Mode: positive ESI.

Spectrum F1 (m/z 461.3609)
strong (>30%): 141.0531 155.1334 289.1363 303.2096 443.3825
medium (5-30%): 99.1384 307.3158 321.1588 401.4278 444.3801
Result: Ion formula C29H49O4+; adduct and structure open. A better scan would help confirm this. Much of the strong signal is not assigned to this ion. RT = 4448 s

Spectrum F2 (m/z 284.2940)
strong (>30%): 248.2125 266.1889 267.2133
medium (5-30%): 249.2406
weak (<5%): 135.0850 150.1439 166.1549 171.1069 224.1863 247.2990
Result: Best ion formula, uncertain: C18H38NO+. Much of the strong signal is not assigned to this ion. RT = 4452 s

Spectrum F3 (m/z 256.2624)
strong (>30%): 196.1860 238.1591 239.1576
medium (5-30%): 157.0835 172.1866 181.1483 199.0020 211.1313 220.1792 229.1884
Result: Best ion formula, uncertain: C16H34NO+. Much of the strong signal is not assigned to this ion. RT = 4381 s

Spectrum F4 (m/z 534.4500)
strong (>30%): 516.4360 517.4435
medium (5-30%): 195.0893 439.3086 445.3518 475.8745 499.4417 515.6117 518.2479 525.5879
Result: Best ion formula, uncertain: C33H60NO4+. RT = 4477 s

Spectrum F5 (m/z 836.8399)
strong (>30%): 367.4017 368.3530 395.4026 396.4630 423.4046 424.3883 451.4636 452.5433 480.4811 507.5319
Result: Best ion formula, uncertain: C54H110NO4+. A better scan would help confirm this. RT = 4483 s

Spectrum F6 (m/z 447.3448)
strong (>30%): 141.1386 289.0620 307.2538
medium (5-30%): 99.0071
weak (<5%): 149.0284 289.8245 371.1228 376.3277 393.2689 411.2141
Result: Best ion formula, uncertain: C28H47O4+. A better scan would help confirm this. Much of the strong signal is not assigned to this ion. RT = 4388 s

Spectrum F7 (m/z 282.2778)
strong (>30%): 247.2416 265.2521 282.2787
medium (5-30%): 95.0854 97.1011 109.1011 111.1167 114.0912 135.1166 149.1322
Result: Neutral losses: NH3 to 265.2521, H2O + NH3 to 247.2416. A weak lead: FA 18:1 amide, C18H35NO, [M+H]+. (p = 0.51). RT = 4388 s

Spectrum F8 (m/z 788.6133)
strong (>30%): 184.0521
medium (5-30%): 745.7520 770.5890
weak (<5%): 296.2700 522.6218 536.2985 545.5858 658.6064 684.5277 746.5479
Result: Probably PC 36:1, C44H86NO8P, as [M+H]+. (p = 0.71). RT = 4424 s

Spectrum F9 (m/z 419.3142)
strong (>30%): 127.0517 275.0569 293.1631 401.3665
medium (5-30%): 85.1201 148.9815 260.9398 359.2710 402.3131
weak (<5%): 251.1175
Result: Best ion formula, uncertain: C26H43O4+. A better scan would help confirm this. Much of the strong signal is not assigned to this ion. RT = 4481 s

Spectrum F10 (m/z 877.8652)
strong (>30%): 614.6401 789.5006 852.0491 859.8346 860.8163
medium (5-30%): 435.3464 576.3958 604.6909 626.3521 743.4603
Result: Best ion formula, uncertain: C56H113N2O4+. Another ion of the same compound would help confirm this. RT = 4486 s

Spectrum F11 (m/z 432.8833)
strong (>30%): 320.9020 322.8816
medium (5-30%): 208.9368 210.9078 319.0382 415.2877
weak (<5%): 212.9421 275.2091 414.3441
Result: Likely inorganic or metal-containing ion. A better scan would help confirm this. (p = 0.78). RT = 4465 s

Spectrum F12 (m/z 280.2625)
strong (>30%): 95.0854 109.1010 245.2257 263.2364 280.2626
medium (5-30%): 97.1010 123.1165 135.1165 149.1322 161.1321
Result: Neutral losses: NH3 to 263.2364, H2O + NH3 to 245.2257. Likely formula C18H33NO ([M+H]+, ion C18H34NO+). Class: Fatty Acyls. (p = 0.87). RT = 4431 s

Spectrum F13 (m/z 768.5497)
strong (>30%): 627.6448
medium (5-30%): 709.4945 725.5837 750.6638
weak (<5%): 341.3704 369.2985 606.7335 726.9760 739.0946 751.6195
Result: Best ion formula, uncertain: C43H79NO8P+. A better scan would help confirm this. Much of the strong signal is not assigned to this ion. RT = 4480 s

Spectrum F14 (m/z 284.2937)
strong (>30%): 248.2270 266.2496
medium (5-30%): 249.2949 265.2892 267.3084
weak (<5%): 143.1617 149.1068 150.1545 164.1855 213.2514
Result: Best ion formula, uncertain: C18H38NO+. Much of the strong signal is not assigned to this ion. RT = 4390 s

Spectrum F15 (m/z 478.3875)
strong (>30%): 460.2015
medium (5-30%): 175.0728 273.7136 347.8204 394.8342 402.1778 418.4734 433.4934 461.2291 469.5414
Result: Best ion formula, uncertain: C29H52NO4+. A better scan would help confirm this. RT = 4405 s

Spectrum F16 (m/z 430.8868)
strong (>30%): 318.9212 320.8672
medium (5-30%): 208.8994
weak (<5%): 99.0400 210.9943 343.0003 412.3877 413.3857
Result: Likely inorganic or metal-containing ion. (p = 0.80). RT = 4421 s

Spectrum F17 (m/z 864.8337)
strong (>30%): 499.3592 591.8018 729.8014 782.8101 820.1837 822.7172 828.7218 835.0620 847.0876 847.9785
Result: Best ion formula, uncertain: C55H110NO5+. A better scan would help confirm this. RT = 4403 s

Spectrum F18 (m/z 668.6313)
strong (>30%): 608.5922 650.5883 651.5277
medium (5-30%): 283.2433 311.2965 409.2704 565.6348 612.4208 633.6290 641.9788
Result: Best ion formula, uncertain: C45H82NO2+. RT = 4429 s

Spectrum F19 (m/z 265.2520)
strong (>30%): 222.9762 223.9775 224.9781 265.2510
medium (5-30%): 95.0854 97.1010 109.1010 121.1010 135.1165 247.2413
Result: Neutral losses: H2O to 247.2413. Ion formula C18H33O+; adduct and structure open. (p = 1.00). RT = 4495 s

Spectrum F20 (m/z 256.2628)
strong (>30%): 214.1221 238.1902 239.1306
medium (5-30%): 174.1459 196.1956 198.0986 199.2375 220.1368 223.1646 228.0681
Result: Best ion formula, uncertain: C16H34NO+. A better scan would help confirm this. Much of the strong signal is not assigned to this ion. RT = 4444 s

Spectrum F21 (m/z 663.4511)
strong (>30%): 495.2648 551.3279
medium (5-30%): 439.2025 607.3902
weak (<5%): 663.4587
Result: Neutral losses: C4H8 to 607.3902. [M+H]+ of C42H63O4P, probably Tris(2,4-di-tert-butylphenyl)phosphate, CC(C)(C)c1ccc(OP(=O)(Oc2ccc(C(C)(C)C)cc2C(C)(C)C)Oc2ccc(C(C)(C)C)cc2C(C)(C)C)c(C(C)(C)C)c1. Class: Organic phosphoric acids and derivatives. (p = 0.80). RT = 4498 s.
Structure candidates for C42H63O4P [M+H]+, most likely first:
  Tris(2,4-di-tert-butylphenyl)phosphate, CC(C)(C)c1ccc(OP(=O)(Oc2ccc(C(C)(C)C)cc2C(C)(C)C)Oc2ccc(C(C)(C)C)cc2C(C)(C)C)c(C(C)(C)C)c1 (0.80)
  tris(3,5-ditert-butylphenyl) phosphate, CC(C)(C)c1cc(OP(=O)(Oc2cc(C(C)(C)C)cc(C(C)(C)C)c2)Oc2cc(C(C)(C)C)cc(C(C)(C)C)c2)cc(C(C)(C)C)c1 (0.04)
  something else (0.16)

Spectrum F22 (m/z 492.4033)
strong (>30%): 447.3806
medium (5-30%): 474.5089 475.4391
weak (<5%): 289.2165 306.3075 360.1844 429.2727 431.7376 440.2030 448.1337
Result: Best ion formula, uncertain: C30H54NO4+. RT = 4420 s

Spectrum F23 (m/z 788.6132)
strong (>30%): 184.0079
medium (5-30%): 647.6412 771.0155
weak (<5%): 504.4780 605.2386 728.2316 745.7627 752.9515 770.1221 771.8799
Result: Best ion formula, uncertain: C44H87NO8P+. RT = 4487 s

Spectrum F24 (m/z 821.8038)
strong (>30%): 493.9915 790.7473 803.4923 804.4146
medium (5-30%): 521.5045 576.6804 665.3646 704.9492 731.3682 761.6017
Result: Best ion formula, uncertain: C52H105N2O4+. Another ion of the same compound would help confirm this. RT = 4412 s

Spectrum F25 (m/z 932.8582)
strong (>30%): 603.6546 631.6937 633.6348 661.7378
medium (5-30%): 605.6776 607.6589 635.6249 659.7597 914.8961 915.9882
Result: Ion formula C59H114NO6+; adduct and structure open. A better scan would help confirm this. RT = 4382 s

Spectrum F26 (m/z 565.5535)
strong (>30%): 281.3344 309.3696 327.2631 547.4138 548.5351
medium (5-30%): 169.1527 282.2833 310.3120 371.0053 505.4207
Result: Best ion formula, uncertain: C37H73O3+. A better scan would help confirm this. RT = 4407 s

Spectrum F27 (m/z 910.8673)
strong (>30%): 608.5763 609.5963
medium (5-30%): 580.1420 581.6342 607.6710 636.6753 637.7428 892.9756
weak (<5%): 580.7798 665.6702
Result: Best ion formula, uncertain: C57H114NO6+. The selected precursor is its M+2 isotope peak. RT = 4416 s

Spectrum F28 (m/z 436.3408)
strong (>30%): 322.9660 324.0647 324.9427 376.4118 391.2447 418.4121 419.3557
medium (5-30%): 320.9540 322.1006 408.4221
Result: Best ion formula, uncertain: C26H46NO4+. Much of the strong signal is not assigned to this ion. RT = 4423 s

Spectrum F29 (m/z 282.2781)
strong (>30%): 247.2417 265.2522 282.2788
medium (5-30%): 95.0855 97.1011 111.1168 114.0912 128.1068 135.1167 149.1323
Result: Neutral losses: NH3 to 265.2522, H2O + NH3 to 247.2417. A weak lead: FA 18:1 amide, C18H35NO, [M+H]+. (p = 0.50). RT = 4450 s

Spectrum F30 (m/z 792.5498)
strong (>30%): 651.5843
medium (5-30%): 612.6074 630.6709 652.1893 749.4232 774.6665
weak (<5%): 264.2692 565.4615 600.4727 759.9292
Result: Ion formula C45H79NO8P+; adduct and structure open. Class: Glycerophospholipids. A better scan would help confirm this. (p = 0.94). RT = 4463 s

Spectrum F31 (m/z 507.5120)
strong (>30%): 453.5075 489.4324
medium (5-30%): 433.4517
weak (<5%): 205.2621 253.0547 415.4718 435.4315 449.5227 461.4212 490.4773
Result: Best ion formula, uncertain: C34H67O2+. A better scan would help confirm this. RT = 4409 s

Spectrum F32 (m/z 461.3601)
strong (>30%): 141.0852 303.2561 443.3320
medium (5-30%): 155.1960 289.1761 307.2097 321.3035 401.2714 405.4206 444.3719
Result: Ion formula C29H49O4+; adduct and structure open. A better scan would help confirm this. Much of the strong signal is not assigned to this ion. RT = 4386 s

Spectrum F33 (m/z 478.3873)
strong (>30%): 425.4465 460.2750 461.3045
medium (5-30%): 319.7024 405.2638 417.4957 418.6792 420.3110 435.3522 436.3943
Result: Best ion formula, uncertain: C29H52NO4+. A better scan would help confirm this. RT = 4467 s

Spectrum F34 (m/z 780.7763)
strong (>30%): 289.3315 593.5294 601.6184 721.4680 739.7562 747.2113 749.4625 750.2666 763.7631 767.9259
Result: Best ion formula, uncertain: C50H102NO4+. A better scan would help confirm this. RT = 4400 s

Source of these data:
Organism or sample type: Mus musculus
Instrument: LTQ Orbitrap Velos
Treatment: wild-type West Nile virus
Extract: MPLEx chloroform/methanol, lipid phase
Time: 1 days
Strain: C57BL/6J
Method: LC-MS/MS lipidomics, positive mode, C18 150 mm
Material: brain cortex
Dataset: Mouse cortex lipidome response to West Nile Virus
